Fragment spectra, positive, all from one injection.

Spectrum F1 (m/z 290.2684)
strong (>30%): 56.0500 [C3H6N+] 122.0810 [C4H12NO3+] 242.2478 [C15H32NO+ loss of CH4O2] 290.2678 [precursor]
medium (5-30%): 45.0458 57.0696 [C4H9+] 58.0661 74.0597 [C3H8NO+] 86.0590 [C4H8NO+] 172.9525 206.1425 228.2318 [C14H30NO+ loss of C2H6O2]
weak (<5%): 88.9764 216.9819
ID: [M+H]+ of C16H35NO3; a weak lead is N,N-bis(2-hydroxyethyl)dodecan-1-amine oxide, CCCCCCCCCCCC[N+]([O-])(CCO)CCO or something close to it. Retention time: 21.9 min.
Chance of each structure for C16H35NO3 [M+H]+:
N,N-bis(2-hydroxyethyl)dodecan-1-amine oxide, CCCCCCCCCCCC[N+]([O-])(CCO)CCO, p=0.38
none of these, p=0.62

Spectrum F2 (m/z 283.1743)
strong (>30%): 45.0344 [C2H5O+] 89.0601 [C4H9O2+]
medium (5-30%): 133.0853 [C6H13O3+] 151.1116 [C10H15O+] 177.0850
weak (<5%): 70.0638 221.1201
ID: Tentatively Hexaethylene glycol, OCCOCCOCCOCCOCCOCCO (C12H26O7, [M+H]+). Retention time: 22.0 min.
Chance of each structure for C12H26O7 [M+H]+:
Hexaethylene glycol, OCCOCCOCCOCCOCCOCCO, p=0.69
none of these, p=0.31

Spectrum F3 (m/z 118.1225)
strong (>30%): 58.0659 [C3H8N+ loss of C3H8O] 59.0733
medium (5-30%): 44.0498 [C2H6N+ loss of C4H10O] 45.0344 [C2H5O+ loss of C4H11N] 72.0807 [C4H10N+ loss of C2H6O] 100.1113 [C6H14N+ loss of H2O] 118.1223 [precursor]
ID: [M+H]+ of C6H15NO, probably N,N-Diethylethanolamine, CCN(CC)CCO. Retention time: 22.1 min.
Chance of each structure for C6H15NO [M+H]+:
N,N-Diethylethanolamine, CCN(CC)CCO, p=0.80
none of these, p=0.20

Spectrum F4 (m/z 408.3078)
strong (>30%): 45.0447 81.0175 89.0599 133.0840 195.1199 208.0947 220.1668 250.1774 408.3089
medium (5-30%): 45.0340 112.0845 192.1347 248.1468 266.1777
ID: Small ions: 89.0599 C4H9O2+, 45.0340 C2H5O+. Possible markers: 89.0599 (polyethylene glycol unit). Retention time: 22.2 min.

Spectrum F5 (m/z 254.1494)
strong (>30%): 43.0188 [C2H3O+] 110.0703 [C5H8N3+] 208.1397 254.1482 [precursor]
medium (5-30%): 45.0344 [C2H5O+] 95.0599 [C5H7N2+] 96.0515 99.0761 104.0492 [C7H6N+] 131.0678 156.0769 [C6H10N3O2+ loss of C6H10O] 180.1266 [C10H16N2O+•] 190.1346 [C11H16N3+ loss of CH2O2 + H2O] 193.1283
ID: Likely 2-(hexanoylamino)-3-(1H-imidazol-5-yl)propanoic acid, CCCCCC(=O)NC(Cc1cnc[nH]1)C(=O)O or a close isomer (C12H19N3O3, [M+H]+). Retention time: 22.2 min.

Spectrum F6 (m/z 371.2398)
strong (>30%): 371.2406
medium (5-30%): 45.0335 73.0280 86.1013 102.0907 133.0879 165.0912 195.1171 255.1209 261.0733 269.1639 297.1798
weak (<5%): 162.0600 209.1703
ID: Small ions: 73.0280 C3H5O2+, 45.0335 C2H5O+. Retention time: 22.2 min.

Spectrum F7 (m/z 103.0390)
strong (>30%): 41.0388 [C3H5+ loss of CH2O3] 43.0179 [C2H3O+ loss of C2H4O2] 57.0327 [C3H5O+ loss of CH2O2] 58.0659
medium (5-30%): 59.0676 75.9943
weak (<5%): 57.0607
ID: Tentatively Acetoacetic acid, CC(=O)CC(=O)O (C4H6O3, [M+H]+). Retention time: 22.3 min.
Chance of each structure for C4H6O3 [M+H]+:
Acetoacetic acid, CC(=O)CC(=O)O, p=0.59
none of these, p=0.41

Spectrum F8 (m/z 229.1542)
strong (>30%): 142.0860 [C7H12NO2+ loss of C4H9NO] 229.1538 [precursor]
medium (5-30%): 58.0652 [C3H8N+] 60.0817 [C3H10N+] 70.0656 [C4H8N+] 114.0547 [C5H8NO2+] 124.0754 [C7H10NO+]
weak (<5%): 45.0463 59.0725 69.0692 86.0666 96.0901 114.0897 170.0811
ID: Tentatively Tmap, CC(C(=O)N1CCCC1C(=O)[O-])[N+](C)(C)C (C11H21N2O3, [M]+). Retention time: 22.4 min.
Chance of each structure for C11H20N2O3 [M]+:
Tmap, CC(C(=O)N1CCCC1C(=O)[O-])[N+](C)(C)C, p=0.70
none of these, p=0.30

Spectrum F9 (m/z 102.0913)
strong (>30%): 56.0494 [C3H6N+ loss of C2H6O] 58.0655 [C3H8N+ loss of C2H4O] 59.0736
medium (5-30%): 46.0272 77.0375 102.0904 [precursor]
ID: [M]+ of C5H12NO; a weak lead is Glycine betaine aldehyde, C[N+](C)(C)CC=O or something close to it. Retention time: 22.5 min.
Chance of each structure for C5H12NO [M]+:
Glycine betaine aldehyde, C[N+](C)(C)CC=O, p=0.34
C=CO[N+](C)(C)C (in silico), p=0.03
none of these, p=0.63

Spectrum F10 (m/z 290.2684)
strong (>30%): 242.2474 [C15H32NO+ loss of CH4O2] 290.2693 [precursor]
medium (5-30%): 58.0653 [C3H8N+] 71.0856 [C5H11+] 72.0436 [C3H6NO+] 74.0599 [C3H8NO+] 88.0760 [C4H10NO+] 122.0797 124.0730 133.0835 197.0755 272.1246 272.2532
weak (<5%): 42.0426
ID: [M+H]+ of C16H35NO3; a weak lead is N,N-bis(2-hydroxyethyl)dodecan-1-amine oxide, CCCCCCCCCCCC[N+]([O-])(CCO)CCO or something close to it. Retention time: 22.5 min.
Chance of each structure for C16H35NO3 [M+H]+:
N,N-bis(2-hydroxyethyl)dodecan-1-amine oxide, CCCCCCCCCCCC[N+]([O-])(CCO)CCO, p=0.65
none of these, p=0.35

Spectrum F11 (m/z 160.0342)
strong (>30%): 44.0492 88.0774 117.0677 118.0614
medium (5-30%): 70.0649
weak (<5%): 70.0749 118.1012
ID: No confident match or formula. Retention time: 22.6 min.

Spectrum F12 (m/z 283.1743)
strong (>30%): 45.0341 [C2H5O+] 73.0400 89.0602 [C4H9O2+ (*CCOCCO)]
medium (5-30%): 71.0421 90.0625 177.0883 185.0763
weak (<5%): 45.0594 87.0422 265.1768
ID: [M+H]+ of C12H26O7, probably Hexaethylene glycol, OCCOCCOCCOCCOCCOCCO. Class: Organooxygen compounds. A better scan would help confirm this. Retention time: 22.6 min.
Chance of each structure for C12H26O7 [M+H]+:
Hexaethylene glycol, OCCOCCOCCOCCOCCOCCO, p=0.80
none of these, p=0.20

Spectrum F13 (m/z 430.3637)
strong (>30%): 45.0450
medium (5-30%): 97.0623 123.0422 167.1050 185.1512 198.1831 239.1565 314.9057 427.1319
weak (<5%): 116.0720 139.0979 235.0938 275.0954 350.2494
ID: Ranked ion formulas (unconfirmed): C23H48N3O4+ 0.10. Retention time: 22.6 min.

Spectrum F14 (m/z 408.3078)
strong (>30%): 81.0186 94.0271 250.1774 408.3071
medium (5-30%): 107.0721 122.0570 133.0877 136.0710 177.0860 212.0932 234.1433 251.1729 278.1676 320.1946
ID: Unassigned. Retention time: 22.8 min.

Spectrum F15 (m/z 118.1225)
strong (>30%): 58.0653 [C3H8N+ loss of C3H8O] 59.0732
medium (5-30%): 44.0505 45.0345 72.0814 [C4H10N+ loss of C2H6O] 74.0965 [C4H12N+ loss of C2H4O] 100.1117 [C6H14N+ loss of H2O]
weak (<5%): 51.0226 56.0491 70.0636 74.0605 118.1207
ID: [M+H]+ of C6H15NO, probably N,N-Diethylethanolamine, CCN(CC)CCO. Retention time: 22.8 min.
Chance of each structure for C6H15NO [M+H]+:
N,N-Diethylethanolamine, CCN(CC)CCO, p=0.80
none of these, p=0.20

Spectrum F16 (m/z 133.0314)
strong (>30%): 41.0398 45.0338 [C2H5O+ loss of C3H4OS] 61.0114 [C2H5S+ loss of C3H4O2] 87.0266 [C4H7S+ loss of CH2O2]
medium (5-30%): 49.0098 [CH5S+ loss of C4H4O2] 58.9940 [C2H3S+ loss of C3H6O2] 72.0042 91.0205 [C3H7OS+ loss of C2H2O]
weak (<5%): 43.0173 [C2H3O+ loss of C3H6OS] 44.9802 77.0067 77.0403 85.0075 86.0947
ID: Tentative composition C5H9O2S+. Retention time: 22.8 min.
Chance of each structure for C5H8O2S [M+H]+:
2,4-dimethyl-1,3-oxathiolan-5-one, CC1OC(=O)C(C)S1, p=0.12
THTC, O=C(O)C1CCCS1, p=0.04
none of these, p=0.84

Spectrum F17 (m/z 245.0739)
strong (>30%): 245.0739 [precursor]
medium (5-30%): 81.0712 123.0789 125.0329 [C3H6N2NaO2+] 143.0319 [C4H8NaO4+] 158.0572
weak (<5%): 44.0485 [C2H6N+] 125.0635 155.0431 [C4H8N2NaO3+ loss of C3H6O3] 158.1060 202.0642
ID: Tentatively Antibiotic SF 1933, NC(=O)NC(C=O)C(O)C(O)C(O)CO (C7H14N2O6, [M+Na]+). Retention time: 22.8 min.
Chance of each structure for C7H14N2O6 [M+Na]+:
Antibiotic SF 1933, NC(=O)NC(C=O)C(O)C(O)C(O)CO, p=0.57
none of these, p=0.43

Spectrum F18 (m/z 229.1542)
strong (>30%): 70.0652 [C4H8N+] 142.0856 [C7H12NO2+ loss of C4H9NO] 229.1534 [precursor]
medium (5-30%): 58.0660 [C3H8N+] 60.0815 [C3H10N+] 124.0807 170.0804 [C8H12NO3+ loss of C3H9N]
weak (<5%): 55.0177 [C3H3O+] 68.0505 71.0660 98.0595 [C5H8NO+] 114.0533 116.0711 [C5H10NO2+] 126.0923
ID: Tentatively Tmap, CC(C(=O)N1CCCC1C(=O)[O-])[N+](C)(C)C (C11H21N2O3, [M]+). Retention time: 23.0 min.
Chance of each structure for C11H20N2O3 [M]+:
Tmap, CC(C(=O)N1CCCC1C(=O)[O-])[N+](C)(C)C, p=0.69
none of these, p=0.31

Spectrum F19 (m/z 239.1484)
strong (>30%): 45.0339 [C2H5O+] 89.0602 [C4H9O2+]
medium (5-30%): 133.0998 147.1159 181.0126 184.0810 193.1501
weak (<5%): 64.9749 67.0545 89.0962
ID: Tentatively pentaethylene glycol, OCCOCCOCCOCCOCCO (C10H22O6, [M+H]+). Class: Organooxygen compounds. A better scan would help confirm this. Retention time: 23.0 min.
Chance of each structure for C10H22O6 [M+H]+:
pentaethylene glycol, OCCOCCOCCOCCOCCO, p=0.61
none of these, p=0.39

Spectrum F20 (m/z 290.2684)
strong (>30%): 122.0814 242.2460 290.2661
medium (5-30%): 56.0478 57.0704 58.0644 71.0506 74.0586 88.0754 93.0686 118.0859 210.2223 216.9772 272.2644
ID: Small ions: 122.0814 C4H12NO3+, 118.0859 C5H12NO2+, 88.0754 C4H10NO+, 58.0644 C3H8N+, 57.0704 C4H9+. Retention time: 23.1 min.

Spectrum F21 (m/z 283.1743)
strong (>30%): 45.0343 [C2H5O+] 89.0601 [C4H9O2+]
medium (5-30%): 69.0696 [C5H9+] 80.9497 127.0755 [C7H11O2+] 177.0856
weak (<5%): 79.0557 101.0693 125.0613 133.0863
ID: Tentatively Hexaethylene glycol, OCCOCCOCCOCCOCCOCCO (C12H26O7, [M+H]+). Retention time: 23.1 min.
Chance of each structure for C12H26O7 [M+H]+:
Hexaethylene glycol, OCCOCCOCCOCCOCCOCCO, p=0.68
none of these, p=0.32

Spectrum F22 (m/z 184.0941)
strong (>30%): 57.0694 [C4H9+] 58.0532 86.0941 91.0532 [C7H7+ loss of H8NNaO3] 102.0925 125.0210 [C4H6NaO3+ loss of C3H9N] 128.0711 [C6H10NO2+ loss of CH5NaO] 166.0589
medium (5-30%): 58.0818 120.0850
weak (<5%): 91.0824 102.1317
ID: The ion is C7H15NNaO3+. A better scan would help confirm this. Retention time: 23.2 min.

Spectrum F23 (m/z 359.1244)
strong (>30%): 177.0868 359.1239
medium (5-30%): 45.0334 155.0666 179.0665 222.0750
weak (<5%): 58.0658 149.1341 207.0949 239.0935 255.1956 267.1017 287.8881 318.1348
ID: Small ions: 58.0658 C3H8N+, 45.0334 C2H5O+. Ranked ion formulas (unconfirmed): C18H19N2O6+ 0.27. Retention time: 23.2 min.

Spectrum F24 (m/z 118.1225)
strong (>30%): 58.0653 [C3H8N+ loss of C3H8O] 59.0733
medium (5-30%): 44.0503 [C2H6N+ loss of C4H10O] 45.0341 [C2H5O+ loss of C4H11N] 72.0808 [C4H10N+ loss of C2H6O] 74.0960 [C4H12N+ loss of C2H4O] 100.1116 [C6H14N+ loss of H2O] 118.1230 [precursor]
weak (<5%): 46.0661 [C2H8N+ loss of C4H8O]
ID: [M+H]+ of C6H15NO, probably N,N-Diethylethanolamine, CCN(CC)CCO. Class: Organonitrogen compounds. Retention time: 23.3 min.
Chance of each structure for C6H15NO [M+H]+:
N,N-Diethylethanolamine, CCN(CC)CCO, p=0.80
none of these, p=0.20

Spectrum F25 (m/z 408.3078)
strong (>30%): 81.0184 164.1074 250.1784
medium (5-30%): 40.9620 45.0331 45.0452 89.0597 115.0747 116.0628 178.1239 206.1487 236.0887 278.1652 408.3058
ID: Small ions: 164.1074 C10H14NO+, 89.0597 C4H9O2+, 45.0331 C2H5O+. Possible markers: 89.0597 (polyethylene glycol unit). Retention time: 23.4 min.

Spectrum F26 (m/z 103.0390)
strong (>30%): 43.0184 [C2H3O+ loss of C2H4O2] 57.0339 [C3H5O+ loss of CH2O2]
medium (5-30%): 41.0398 58.0649 59.0739 60.0771 85.0299 103.0389 [precursor]
weak (<5%): 61.0271 73.0841 77.0385
ID: Tentatively Acetoacetic acid, CC(=O)CC(=O)O (C4H6O3, [M+H]+). A better scan would help confirm this. Retention time: 23.4 min.
Chance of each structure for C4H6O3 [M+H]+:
Acetoacetic acid, CC(=O)CC(=O)O, p=0.60
none of these, p=0.40

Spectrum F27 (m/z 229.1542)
strong (>30%): 70.0655 [C4H8N+] 142.0854 [C7H12NO2+ loss of C4H9NO] 229.1544 [precursor]
medium (5-30%): 58.0658 [C3H8N+] 60.0807 [C3H10N+] 124.0764 [C7H10NO+]
weak (<5%): 55.0179 56.0576 59.0731 82.0658 [C5H8N+] 106.0514 114.0542 [C5H8NO2+] 137.1127 187.1124
ID: Tentatively Tmap, CC(C(=O)N1CCCC1C(=O)[O-])[N+](C)(C)C (C11H21N2O3, [M]+). Retention time: 23.5 min.
Chance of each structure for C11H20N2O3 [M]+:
Tmap, CC(C(=O)N1CCCC1C(=O)[O-])[N+](C)(C)C, p=0.69
none of these, p=0.31

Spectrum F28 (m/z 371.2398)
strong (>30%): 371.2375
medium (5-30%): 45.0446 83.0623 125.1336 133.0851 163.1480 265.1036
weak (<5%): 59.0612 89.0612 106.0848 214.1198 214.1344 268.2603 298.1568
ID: Small ions: 163.1480 C12H19+, 59.0612 C2H7N2+. Retention time: 23.5 min.

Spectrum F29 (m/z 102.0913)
strong (>30%): 58.0651 [C3H8N+ loss of C2H4O] 59.0735
medium (5-30%): 102.0915 [precursor]
ID: Likely Glycine betaine aldehyde, C[N+](C)(C)CC=O or a close isomer (C5H12NO, [M]+). Retention time: 23.6 min.
Chance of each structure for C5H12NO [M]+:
Glycine betaine aldehyde, C[N+](C)(C)CC=O, p=0.44
none of these, p=0.56

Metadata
Sample origin: Homo sapiens
Mass spectrometer: 6545 Q-TOF LC/MS
Dose: 5 uL injection
Data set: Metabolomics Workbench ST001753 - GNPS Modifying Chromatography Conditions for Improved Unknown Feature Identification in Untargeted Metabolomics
Keywords: GNPS
MassIVE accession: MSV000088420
